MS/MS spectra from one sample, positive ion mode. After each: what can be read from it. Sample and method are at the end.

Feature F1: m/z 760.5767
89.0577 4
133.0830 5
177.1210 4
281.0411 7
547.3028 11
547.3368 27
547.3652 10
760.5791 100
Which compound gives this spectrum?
Ion formula probably C38H82NO13+. This spectrum alone may not be enough to confirm it. Retention 33.7 min.

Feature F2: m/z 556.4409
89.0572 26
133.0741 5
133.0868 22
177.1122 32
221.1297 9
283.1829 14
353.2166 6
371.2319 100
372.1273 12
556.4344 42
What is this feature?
Ion formula C28H62NO9+; adduct and structure open. A better scan would help confirm this. Much of the strong signal is not assigned to this ion. Retention 32.2 min.

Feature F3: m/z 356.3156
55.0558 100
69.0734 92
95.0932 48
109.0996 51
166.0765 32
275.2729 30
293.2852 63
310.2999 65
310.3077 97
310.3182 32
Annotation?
Ion formula C21H42NO3+; adduct and structure open. A better scan would help confirm this. Retention 33.3 min.

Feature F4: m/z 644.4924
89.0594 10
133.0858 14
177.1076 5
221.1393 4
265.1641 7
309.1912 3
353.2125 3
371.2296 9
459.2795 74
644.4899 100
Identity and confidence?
Ion formula probably C32H70NO11+. Retention 32.1 min.
Peak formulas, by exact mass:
644.4899 = C32H70NO11+ (precursor)
459.2795 = C20H43O11+
371.2296 = C16H35O9+
309.1912 = C14H29O7+
265.1641 = C12H25O6+
221.1393 = C10H21O5+
133.0858 = C6H13O3+
89.0594 = C4H9O2+
Structure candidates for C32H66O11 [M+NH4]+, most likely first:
CCCCCCCCCCCCOCCOCCOCCOCCOCCOCCOCCOCCOCCOCCO (0.35)
CC(C)CC(C)CC(CC(C)C)OCCOCCOCCOCCOCCOCCOCCOCCOCCOCCO (0.06)
not listed (0.59)

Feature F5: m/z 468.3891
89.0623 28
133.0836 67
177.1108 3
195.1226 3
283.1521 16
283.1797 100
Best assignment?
Ion formula C24H54NO7+; adduct and structure open. A better scan would help confirm this. Much of the strong signal is not assigned to this ion. Retention 32.2 min.

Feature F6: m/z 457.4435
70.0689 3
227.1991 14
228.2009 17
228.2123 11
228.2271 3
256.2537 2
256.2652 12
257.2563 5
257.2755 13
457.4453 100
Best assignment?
Ion formula probably C28H58NO3+. What was isolated is the M+1 isotope of that ion. Retention 33.3 min.

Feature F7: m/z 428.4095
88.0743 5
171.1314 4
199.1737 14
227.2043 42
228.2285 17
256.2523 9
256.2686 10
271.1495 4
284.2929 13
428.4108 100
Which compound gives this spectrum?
Ion formula C26H54NO3+; adduct and structure open. A better scan would help confirm this. Retention 32.5 min.

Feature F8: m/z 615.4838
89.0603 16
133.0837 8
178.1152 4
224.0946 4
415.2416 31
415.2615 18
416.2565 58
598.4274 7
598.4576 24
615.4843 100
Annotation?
Losses from the precursor: NH3 to 598.4576. Low-mass fragments fit 89.0603 C4H9O2+. Possible markers: 89.0603 (polyethylene glycol unit). No confident formula. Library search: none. Retention 33.1 min.

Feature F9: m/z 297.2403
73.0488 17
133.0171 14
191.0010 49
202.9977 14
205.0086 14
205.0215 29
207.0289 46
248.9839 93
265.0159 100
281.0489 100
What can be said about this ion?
Likely siloxane background ion. Retention 32.6 min.

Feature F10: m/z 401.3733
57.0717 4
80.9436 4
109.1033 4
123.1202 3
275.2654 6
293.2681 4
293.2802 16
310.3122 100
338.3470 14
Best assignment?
Ion formula probably C23H49N2O3+. A better scan would help confirm this. Retention 33.3 min.
Peak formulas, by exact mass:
310.3122 = C20H40NO+ (loss of C3H9NO2)

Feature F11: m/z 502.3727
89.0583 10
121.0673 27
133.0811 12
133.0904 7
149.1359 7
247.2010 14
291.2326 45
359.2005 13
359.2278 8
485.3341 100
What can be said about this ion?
Likely formula C27H48O7 ([M+NH4]+, ion C27H52NO7+). Retention 31.9 min.

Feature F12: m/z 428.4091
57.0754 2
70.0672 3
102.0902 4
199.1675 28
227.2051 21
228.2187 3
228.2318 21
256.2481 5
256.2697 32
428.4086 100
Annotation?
Ion formula C26H54NO3+; adduct and structure open. A better scan would help confirm this. Retention 32.4 min.

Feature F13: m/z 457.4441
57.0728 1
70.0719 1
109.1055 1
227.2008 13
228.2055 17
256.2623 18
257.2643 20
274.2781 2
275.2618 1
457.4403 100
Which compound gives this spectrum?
Ion formula probably C28H58NO3+. What was isolated is the M+1 isotope of that ion. Retention 33.2 min.

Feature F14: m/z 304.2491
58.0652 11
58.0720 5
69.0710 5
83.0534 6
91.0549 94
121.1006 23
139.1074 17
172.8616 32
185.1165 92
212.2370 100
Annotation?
Ion formula probably C16H34NO4+. A better scan would help confirm this. Retention 32.1 min.
Peak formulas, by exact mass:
212.2370 = C14H30N+ (loss of C2H4O4)
121.1006 = C9H13+
91.0549 = C7H7+
69.0710 = C5H9+

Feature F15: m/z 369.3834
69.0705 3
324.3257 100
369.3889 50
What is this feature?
Losses from the precursor: C2H7N to 324.3257. Formula candidates: C23H49N2O+ (77% of fragment height). If right, neutral C23H48N2O, [M+H]+. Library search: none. Retention 32.1 min.

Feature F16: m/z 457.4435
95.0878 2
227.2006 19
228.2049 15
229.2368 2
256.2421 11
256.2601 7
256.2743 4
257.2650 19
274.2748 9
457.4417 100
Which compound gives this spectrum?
Ion formula probably C28H58NO3+. What was isolated is the M+1 isotope of that ion. Retention 33.2 min.

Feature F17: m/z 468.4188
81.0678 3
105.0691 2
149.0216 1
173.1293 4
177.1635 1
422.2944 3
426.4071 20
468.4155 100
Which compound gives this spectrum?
Losses from the precursor: C2H2O to 426.4071. Formula candidates: C32H54NO+ (52% of fragment height). If right, neutral C32H53NO, [M+H]+. If C32H54NO+: main product ions: 426.4071 C30H52N+, 177.1635 C13H21+, 105.0691 C8H9+. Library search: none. Retention 34.1 min.

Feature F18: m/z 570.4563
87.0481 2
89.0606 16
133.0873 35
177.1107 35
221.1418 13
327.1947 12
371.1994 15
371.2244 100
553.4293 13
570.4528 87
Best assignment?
Ion formula probably C29H64NO9+. This spectrum alone may not be enough to confirm it. Retention 33.2 min.

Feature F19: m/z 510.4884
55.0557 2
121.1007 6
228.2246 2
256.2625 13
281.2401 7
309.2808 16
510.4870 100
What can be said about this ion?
A weak lead: Cer 32:1;O2, C32H63NO3, [M+H]+. Retention 34.0 min.
Peak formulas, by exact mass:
510.4870 = C32H64NO3+ (precursor)
309.2808 = C20H37O2+
256.2625 = C16H34NO+
121.1007 = C9H13+

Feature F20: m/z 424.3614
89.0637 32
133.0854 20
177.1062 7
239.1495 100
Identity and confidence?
Tentatively Laureth-5, CCCCCCCCCCCCOCCOCCOCCOCCOCCO or a related isomer (C22H46O6, [M+NH4]+). Class: Organooxygen compounds. Retention 32.3 min.
Peak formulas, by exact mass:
239.1495 = C10H23O6+
Structure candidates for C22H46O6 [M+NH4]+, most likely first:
Laureth-5, CCCCCCCCCCCCOCCOCCOCCOCCOCCO (0.65)
not listed (0.35)

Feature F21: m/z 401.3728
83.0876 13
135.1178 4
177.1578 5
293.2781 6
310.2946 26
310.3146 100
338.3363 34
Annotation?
Ion formula probably C23H49N2O3+. A better scan would help confirm this. Much of the strong signal is not assigned to this ion. Retention 33.2 min.

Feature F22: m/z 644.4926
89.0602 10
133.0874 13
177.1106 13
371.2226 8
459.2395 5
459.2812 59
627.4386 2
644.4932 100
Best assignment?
Ion formula probably C32H70NO11+. A better scan would help confirm this. Retention 32.2 min.
Peak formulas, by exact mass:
644.4932 = C32H70NO11+ (precursor)
459.2812 = C20H43O11+
89.0602 = C4H9O2+
Structure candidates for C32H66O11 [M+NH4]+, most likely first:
CCCCCCCCCCCCOCCOCCOCCOCCOCCOCCOCCOCCOCCOCCO (0.22)
CC(C)CC(C)CC(CC(C)C)OCCOCCOCCOCCOCCOCCOCCOCCOCCOCCO (0.04)
not listed (0.74)

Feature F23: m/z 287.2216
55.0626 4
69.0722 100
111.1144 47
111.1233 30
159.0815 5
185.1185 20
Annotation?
Tentatively 2,2,4-Trimethyl-1,3-pentadienol diisobutyrate, CC(C)C(=O)OCC(C)(C)C(OC(=O)C(C)C)C(C)C (C16H30O4, [M+H]+). Much of the strong signal is not assigned to this ion. Retention 32.1 min.

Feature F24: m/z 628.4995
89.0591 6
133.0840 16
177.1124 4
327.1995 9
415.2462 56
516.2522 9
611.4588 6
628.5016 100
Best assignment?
Ion formula probably C32H70NO10+. A better scan would help confirm this. Retention 34.0 min.

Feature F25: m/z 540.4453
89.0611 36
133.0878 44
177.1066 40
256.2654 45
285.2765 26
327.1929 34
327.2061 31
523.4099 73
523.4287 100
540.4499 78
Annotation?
Ion formula C28H62NO8+; adduct and structure open. A better scan would help confirm this. Retention 34.3 min.

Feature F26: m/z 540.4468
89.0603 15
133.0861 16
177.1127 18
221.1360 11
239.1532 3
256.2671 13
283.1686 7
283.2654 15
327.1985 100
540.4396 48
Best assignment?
Ion formula C28H62NO8+; adduct and structure open. Retention 33.9 min.

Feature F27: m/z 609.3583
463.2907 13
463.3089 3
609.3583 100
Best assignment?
Ion formula probably C31H54NaO10+. Retention 34.1 min.
Peak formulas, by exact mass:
609.3583 = C31H54NaO10+ (precursor)
463.3089 = C27H43O6+

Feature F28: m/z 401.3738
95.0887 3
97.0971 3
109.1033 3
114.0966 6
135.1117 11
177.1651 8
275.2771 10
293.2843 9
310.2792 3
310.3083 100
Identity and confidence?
Ion formula probably C23H49N2O3+. Retention 33.6 min.
Peak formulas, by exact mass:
310.3083 = C20H40NO+ (loss of C3H9NO2)
293.2843 = C20H37O+
177.1651 = C13H21+
135.1117 = C5H15N2O2+

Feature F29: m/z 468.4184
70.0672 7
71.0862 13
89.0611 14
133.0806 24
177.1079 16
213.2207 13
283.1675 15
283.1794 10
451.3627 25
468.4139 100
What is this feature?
Low-mass fragments fit 89.0611 C4H9O2+, 71.0862 C5H11+. Possible markers: 89.0611 (polyethylene glycol unit). No confident formula. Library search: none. Retention 32.7 min.

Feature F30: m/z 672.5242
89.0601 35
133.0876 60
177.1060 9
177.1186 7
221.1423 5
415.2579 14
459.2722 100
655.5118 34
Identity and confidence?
Ion formula probably C34H74NO11+. A better scan would help confirm this. Retention 34.0 min.

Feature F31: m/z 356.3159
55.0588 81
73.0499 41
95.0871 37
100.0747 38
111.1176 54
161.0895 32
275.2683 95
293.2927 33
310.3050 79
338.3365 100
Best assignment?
Ion formula probably C21H42NO3+. Much of the strong signal is not assigned to this ion. Retention 33.2 min.

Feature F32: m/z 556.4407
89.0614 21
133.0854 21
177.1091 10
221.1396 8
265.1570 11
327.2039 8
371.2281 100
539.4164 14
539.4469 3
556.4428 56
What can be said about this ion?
[M+NH4]+ of C28H58O9; probably Octaethylene glycol monododecyl ether, CCCCCCCCCCCCOCCOCCOCCOCCOCCOCCOCCOCCO or a near isomer. Class: Organooxygen compounds. Retention 32.3 min.
Peak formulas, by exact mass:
556.4428 = C28H62NO9+ (precursor)
539.4164 = C28H59O9+ (loss of NH3)
371.2281 = C16H35O9+
327.2039 = C14H31O8+
221.1396 = C10H21O5+
133.0854 = C6H13O3+
Structure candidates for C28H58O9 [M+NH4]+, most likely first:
Octaethylene glycol monododecyl ether, CCCCCCCCCCCCOCCOCCOCCOCCOCCOCCOCCOCCO (0.71)
not listed (0.29)

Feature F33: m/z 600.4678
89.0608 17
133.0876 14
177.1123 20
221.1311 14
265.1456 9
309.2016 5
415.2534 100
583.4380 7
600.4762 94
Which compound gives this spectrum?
Low-mass fragments fit 89.0608 C4H9O2+. Possible markers: 89.0608 (polyethylene glycol unit). No confident formula. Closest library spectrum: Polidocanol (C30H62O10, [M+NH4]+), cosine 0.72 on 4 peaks; too weak to name it. Retention 32.2 min.

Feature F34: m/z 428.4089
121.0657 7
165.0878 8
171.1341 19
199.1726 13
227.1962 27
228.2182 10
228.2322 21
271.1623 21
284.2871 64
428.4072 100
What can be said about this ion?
Ion formula C26H54NO3+; adduct and structure open. A better scan would help confirm this. Much of the strong signal is not assigned to this ion. Retention 32.5 min.

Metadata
Source given for the study: vinegar
Instrument: Agilent 5977B,  TripleTOF5600
Sample: material: commercial vinegar
Title: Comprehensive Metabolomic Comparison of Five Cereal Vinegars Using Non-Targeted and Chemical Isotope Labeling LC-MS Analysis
Tags: GC-MS, LC-MS
MassIVE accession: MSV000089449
